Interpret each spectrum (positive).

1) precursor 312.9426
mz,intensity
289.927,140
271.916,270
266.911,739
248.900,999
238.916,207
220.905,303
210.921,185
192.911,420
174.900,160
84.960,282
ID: Likely inorganic or metal-containing ion. Estimated probability 0.80. It comes off at 12.4 min.

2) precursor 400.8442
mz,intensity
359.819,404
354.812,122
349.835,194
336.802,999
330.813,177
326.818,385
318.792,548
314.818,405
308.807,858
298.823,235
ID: Likely inorganic or metal-containing ion. Estimated probability 0.80. It comes off at 12.4 min.

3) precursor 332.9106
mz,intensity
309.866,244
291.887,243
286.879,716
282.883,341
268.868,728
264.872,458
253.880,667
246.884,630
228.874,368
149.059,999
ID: Likely inorganic or metal-containing ion. Estimated probability 0.80. It comes off at 12.4 min.

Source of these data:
Source given for the study: built environment
MS platform: Q Exactive
Preparation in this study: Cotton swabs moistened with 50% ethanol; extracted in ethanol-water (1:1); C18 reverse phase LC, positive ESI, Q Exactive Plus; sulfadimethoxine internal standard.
Surface location: floor_by_exit
Method: C18 positive ESI Q Exactive Plus
Material: cloth surface swab
Setting: office building
Extract: 50% ethanol
Dataset: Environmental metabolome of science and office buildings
Tags: built environment
Accession: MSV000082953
